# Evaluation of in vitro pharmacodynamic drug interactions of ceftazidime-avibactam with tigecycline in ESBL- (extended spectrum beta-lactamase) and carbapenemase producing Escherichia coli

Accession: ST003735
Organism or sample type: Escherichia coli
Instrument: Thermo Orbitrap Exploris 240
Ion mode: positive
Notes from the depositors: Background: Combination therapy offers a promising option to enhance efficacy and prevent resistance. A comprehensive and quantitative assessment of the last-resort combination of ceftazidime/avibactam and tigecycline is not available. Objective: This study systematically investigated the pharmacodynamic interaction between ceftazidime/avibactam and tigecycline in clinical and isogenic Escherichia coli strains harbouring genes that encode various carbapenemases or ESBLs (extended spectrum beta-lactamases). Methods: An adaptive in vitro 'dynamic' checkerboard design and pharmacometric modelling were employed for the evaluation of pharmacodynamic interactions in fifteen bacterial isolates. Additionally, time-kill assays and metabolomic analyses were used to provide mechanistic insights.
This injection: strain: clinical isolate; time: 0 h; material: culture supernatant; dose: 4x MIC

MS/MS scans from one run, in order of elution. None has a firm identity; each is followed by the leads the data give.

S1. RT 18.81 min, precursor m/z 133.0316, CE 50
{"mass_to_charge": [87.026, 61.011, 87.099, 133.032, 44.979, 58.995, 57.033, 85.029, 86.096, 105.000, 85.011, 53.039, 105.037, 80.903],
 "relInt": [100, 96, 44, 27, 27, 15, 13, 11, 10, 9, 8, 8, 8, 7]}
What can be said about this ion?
Losses from the precursor: CH2O2 to 87.026. By mass alone: 85.029 C4H5O2+, 57.033 C3H5O+, 53.039 C4H5+. No formula scored well. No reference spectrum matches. The spectrum may be mixed.

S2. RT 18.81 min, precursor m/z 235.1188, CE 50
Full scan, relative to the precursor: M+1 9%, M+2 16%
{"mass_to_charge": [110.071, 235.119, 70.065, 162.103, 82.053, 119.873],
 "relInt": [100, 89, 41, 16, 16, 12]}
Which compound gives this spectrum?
Fragment formulas: 162.103 C9H12N3+, 110.071 C5H8N3+, 70.065 C4H8N+. [M+H]+ of C11H14N4O2, probably Cyclo(his-pro), O=C1C(Cc2cnc[nH]2)N=C(O)C2CCCN12. Likely class: Carboxylic acids and derivatives.
Candidates for C11H14N4O2 [M+H]+, with the chance of each: Cyclo(his-pro), O=C1C(Cc2cnc[nH]2)N=C(O)C2CCCN12, p=0.85 | not listed, p=0.15

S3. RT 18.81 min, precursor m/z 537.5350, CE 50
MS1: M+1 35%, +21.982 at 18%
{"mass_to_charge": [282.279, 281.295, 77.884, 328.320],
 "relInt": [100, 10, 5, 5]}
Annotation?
Fragments: 328.320 C20H42NO2+, 282.279 C18H36NO+, 281.295 C18H37N2+. Tentatively N-[2-(hexadecanoylamino)ethyl]hexadecanamide, CCCCCCCCCCCCCCCC(=O)NCCNC(=O)CCCCCCCCCCCCCCC or a related isomer (C34H68N2O2, [M+H]+). Likely class: Fatty Acyls.
Candidates for C34H68N2O2 [M+H]+, with the chance of each: N-[2-(hexadecanoylamino)ethyl]hexadecanamide, CCCCCCCCCCCCCCCC(=O)NCCNC(=O)CCCCCCCCCCCCCCC, p=0.50 | 2-hexyl-N-[2-(2-hexyldecanoylamino)ethyl]decanamide, CCCCCCCCC(CCCCCC)C(=O)NCCNC(=O)C(CCCCCC)CCCCCCCC, p=0.08 | not listed, p=0.42

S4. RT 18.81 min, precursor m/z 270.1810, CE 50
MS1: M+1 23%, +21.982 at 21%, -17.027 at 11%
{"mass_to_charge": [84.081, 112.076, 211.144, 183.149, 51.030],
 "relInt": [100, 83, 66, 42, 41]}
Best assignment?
Assigned ions: 211.144 C11H19N2O2+, 112.076 C6H10NO+, 84.081 C5H10N+. Best ion formula, uncertain: C13H24N3O3+.

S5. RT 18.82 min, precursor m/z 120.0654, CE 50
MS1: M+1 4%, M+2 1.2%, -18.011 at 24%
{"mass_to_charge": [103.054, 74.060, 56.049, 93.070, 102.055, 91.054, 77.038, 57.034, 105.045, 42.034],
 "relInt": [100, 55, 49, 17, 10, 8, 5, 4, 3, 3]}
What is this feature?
Losses from the precursor: CH2O2 to 74.060, CH2O2 + H2O to 56.049. Fragments: 74.060 C3H8NO+, 56.049 C3H6N+. Composition C4H10NO3+; not identified further.

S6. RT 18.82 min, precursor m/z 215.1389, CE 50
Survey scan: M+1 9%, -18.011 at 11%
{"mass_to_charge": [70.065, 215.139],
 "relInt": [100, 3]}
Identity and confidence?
Tentatively H-Pro-Val-OH, CC(C)C(NC(=O)C1CCCN1)C(=O)O or a related isomer (C10H18N2O3, [M+H]+). Likely class: Carboxylic acids and derivatives.
Candidates for C10H18N2O3 [M+H]+, with the chance of each: H-Pro-Val-OH, CC(C)C(NC(=O)C1CCCN1)C(=O)O, p=0.36 | not listed, p=0.64

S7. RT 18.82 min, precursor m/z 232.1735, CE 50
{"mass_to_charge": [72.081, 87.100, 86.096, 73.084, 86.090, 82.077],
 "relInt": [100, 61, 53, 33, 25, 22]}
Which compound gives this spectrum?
Tentatively ValylIsoleucine, CCC(C)C(NC(=O)C(N)C(C)C)C(=O)O or a related isomer (C11H22N2O3, [M+H]+). Likely class: Carboxylic acids and derivatives. The selected precursor is its M+1 isotope peak.

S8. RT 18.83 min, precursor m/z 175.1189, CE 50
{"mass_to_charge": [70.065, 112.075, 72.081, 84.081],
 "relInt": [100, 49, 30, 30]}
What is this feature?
Fragment formulas: 84.081 C5H10N+, 72.081 C4H10N+, 70.065 C4H8N+. [M+H]+ of C6H14N4O2, probably Arginine, NC(N)=NCCCC(N)C(=O)O. Likely class: Carboxylic acids and derivatives. The spectrum may be mixed.
Candidates for C6H14N4O2 [M+H]+, with the chance of each: Arginine, NC(N)=NCCCC(N)C(=O)O, p=0.74 | not listed, p=0.26

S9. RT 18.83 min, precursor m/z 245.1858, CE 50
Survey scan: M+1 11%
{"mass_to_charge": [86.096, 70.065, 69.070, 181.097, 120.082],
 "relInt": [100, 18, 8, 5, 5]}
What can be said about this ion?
Tentatively H-Leu-Ile-OH, CCC(C)C(NC(=O)C(N)CC(C)C)C(=O)O or a related isomer (C12H24N2O3, [M+H]+). Likely class: Carboxylic acids and derivatives.

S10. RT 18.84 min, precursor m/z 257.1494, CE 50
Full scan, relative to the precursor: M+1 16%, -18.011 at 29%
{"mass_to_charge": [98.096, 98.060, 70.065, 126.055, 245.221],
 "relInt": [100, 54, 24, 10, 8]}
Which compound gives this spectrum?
Likely formula C12H20N2O4 ([M+H]+, ion C12H21N2O4+). Likely class: Carboxylic acids and derivatives.
Candidates for C12H20N2O4 [M+H]+, with the chance of each: CCC(C)C(NC(=O)CN1CCCC1=O)C(=O)O, p=0.10 | CC(C)CC(NC(=O)C1CCCN1C=O)C(=O)O (in silico), p=0.06 | CCC(C)C(NC(=O)C1CCCN1C=O)C(=O)O (in silico), p=0.05 | CC(C)CC(NC(=O)CN1CCCC1=O)C(=O)O, p=0.03 | not listed, p=0.76

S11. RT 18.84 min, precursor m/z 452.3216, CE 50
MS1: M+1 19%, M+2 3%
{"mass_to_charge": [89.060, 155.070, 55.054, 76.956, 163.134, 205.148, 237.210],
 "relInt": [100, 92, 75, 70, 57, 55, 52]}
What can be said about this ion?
Main product ions: 155.070 C8H11O3+, 89.060 C4H9O2+, 55.054 C4H7+. Best ion formula, uncertain: C22H46NO8+.

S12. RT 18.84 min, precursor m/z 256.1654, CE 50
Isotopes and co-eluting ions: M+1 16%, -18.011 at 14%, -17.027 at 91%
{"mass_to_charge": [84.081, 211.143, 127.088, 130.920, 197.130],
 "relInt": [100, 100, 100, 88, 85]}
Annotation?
Losses from the precursor: CH3NO to 211.143. Composition C12H22N3O3+; not identified further. This scan alone may not settle the call.

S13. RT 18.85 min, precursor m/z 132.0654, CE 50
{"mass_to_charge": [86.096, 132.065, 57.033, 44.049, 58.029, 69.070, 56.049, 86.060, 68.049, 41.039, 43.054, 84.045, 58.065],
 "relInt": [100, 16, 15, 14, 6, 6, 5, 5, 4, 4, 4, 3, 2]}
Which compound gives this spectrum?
Composition C5H10NO3+; not identified further. Some main peaks are unassigned, so the spectrum may be mixed. The spectrum may be mixed.

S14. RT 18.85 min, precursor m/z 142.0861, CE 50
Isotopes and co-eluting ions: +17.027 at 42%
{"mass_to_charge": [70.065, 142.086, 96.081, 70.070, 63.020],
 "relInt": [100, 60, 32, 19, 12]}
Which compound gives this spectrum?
Losses from the precursor: CH2O2 to 96.081. Main product ions: 96.081 C6H10N+, 70.065 C4H8N+. Likely formula C7H11NO2 ([M+H]+, ion C7H12NO2+).

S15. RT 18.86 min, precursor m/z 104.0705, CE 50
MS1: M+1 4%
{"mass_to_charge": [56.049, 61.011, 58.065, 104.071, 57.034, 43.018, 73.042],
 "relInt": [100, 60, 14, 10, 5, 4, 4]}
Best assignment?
Losses from the precursor: CH2O2 to 58.065. Main product ions: 58.065 C3H8N+, 57.034 C3H5O+, 56.049 C3H6N+, 43.018 C2H3O+. Likely formula C4H9NO2 ([M+H]+, ion C4H10NO2+).
Candidates for C4H9NO2 [M+H]+, with the chance of each: (3-aminooxetan-3-yl)methanol, NC1(CO)COC1, p=0.11 | not listed, p=0.89

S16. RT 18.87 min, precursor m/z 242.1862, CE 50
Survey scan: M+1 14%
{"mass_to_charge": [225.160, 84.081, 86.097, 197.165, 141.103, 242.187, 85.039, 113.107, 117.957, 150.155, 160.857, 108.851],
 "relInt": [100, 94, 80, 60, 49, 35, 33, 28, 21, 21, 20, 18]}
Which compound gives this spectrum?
Losses from the precursor: NH3 to 225.160, CH3NO to 197.165. Peaks explained: 225.160 C12H21N2O2+, 197.165 C11H21N2O+, 141.103 C7H13N2O+, 86.097 C5H12N+, 85.039 C3H5N2O+, 84.081 C5H10N+. Likely formula C12H23N3O2 ([M+H]+, ion C12H24N3O2+).
Candidates for C12H23N3O2 [M+H]+, with the chance of each: 3-(4-aminobutyl)-6-(2-methylpropyl)piperazine-2,5-dione, CC(C)CC1NC(=O)C(CCCCN)NC1=O, p=0.34 | 3-(4-aminobutyl)-6-[(2S)-butan-2-yl]piperazine-2,5-dione, CCC(C)C1NC(=O)C(CCCCN)NC1=O (in silico), p=0.12 | not listed, p=0.54

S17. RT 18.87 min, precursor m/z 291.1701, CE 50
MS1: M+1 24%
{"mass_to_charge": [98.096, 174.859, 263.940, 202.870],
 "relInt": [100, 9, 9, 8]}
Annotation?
Likely formula C16H22N2O3 ([M+H]+, ion C16H23N2O3+).
Candidates for C16H22N2O3 [M+H]+, with the chance of each: ethyl piperidinoacetylaminobenzoate, CCOC(=O)c1ccc(NC(=O)CN2CCCCC2)cc1, p=0.48 | not listed, p=0.52

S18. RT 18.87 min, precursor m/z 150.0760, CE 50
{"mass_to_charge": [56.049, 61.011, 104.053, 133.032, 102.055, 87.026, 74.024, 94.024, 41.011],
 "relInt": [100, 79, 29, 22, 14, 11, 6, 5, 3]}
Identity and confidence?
Likely formula C5H11NO4 ([M+H]+, ion C5H12NO4+). Some main peaks are unassigned, so the spectrum may be mixed. The spectrum may be mixed.

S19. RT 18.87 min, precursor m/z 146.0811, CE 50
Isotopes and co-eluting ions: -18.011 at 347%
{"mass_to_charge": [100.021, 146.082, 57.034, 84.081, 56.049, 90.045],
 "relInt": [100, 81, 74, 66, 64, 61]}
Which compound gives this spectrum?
Fragments: 84.081 C5H10N+, 57.034 C3H5O+, 56.049 C3H6N+. Likely formula C6H11NO3 ([M+H]+, ion C6H12NO3+).
Candidates for C6H11NO3 [M+H]+, with the chance of each: 2-(ethylideneamino)-3-hydroxybutanoic acid, CC=NC(C(=O)O)C(C)O, p=0.04 | CC(O)C(=O)NCC1CO1 (in silico), p=0.04 | 4-hydroxypiperidine-1-carboxylic acid, O=C(O)N1CCC(O)CC1, p=0.03 | not listed, p=0.89

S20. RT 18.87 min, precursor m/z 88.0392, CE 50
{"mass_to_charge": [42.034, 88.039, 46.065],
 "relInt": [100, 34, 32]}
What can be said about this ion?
Losses from the precursor: CH2O2 to 42.034. Likely formula C3H5NO2 ([M+H]+, ion C3H6NO2+).
Candidates for C3H5NO2 [M+H]+, with the chance of each: 2-Oxazolidinone, O=C1NCCO1, p=0.13 | Dehydroalanine, C=C(N)C(=O)O, p=0.13 | aziridine-2-carboxylic acid, O=C(O)C1CN1, p=0.05 | not listed, p=0.69

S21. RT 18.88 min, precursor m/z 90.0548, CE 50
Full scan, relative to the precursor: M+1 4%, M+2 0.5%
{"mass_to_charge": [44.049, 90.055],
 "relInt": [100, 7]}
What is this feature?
Losses from the precursor: CH2O2 to 44.049. Likely formula C3H7NO2 ([M+H]+, ion C3H8NO2+).
Candidates for C3H7NO2 [M+H]+, with the chance of each: Alanine, CC(N)C(=O)O, p=0.34 | not listed, p=0.66

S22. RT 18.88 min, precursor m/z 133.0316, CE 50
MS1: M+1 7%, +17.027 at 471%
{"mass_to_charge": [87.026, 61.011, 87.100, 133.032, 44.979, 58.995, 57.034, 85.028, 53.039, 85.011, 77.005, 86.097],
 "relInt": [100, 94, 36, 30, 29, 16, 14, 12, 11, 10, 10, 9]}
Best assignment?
Losses from the precursor: CH2O2 to 87.026, CH4S to 85.028. Likely formula C5H8O2S ([M+H]+, ion C5H9O2S+).
Candidates for C5H8O2S [M+H]+, with the chance of each: 3-methylsulfanyloxolan-2-one, CSC1CCOC1=O, p=0.19 | not listed, p=0.81
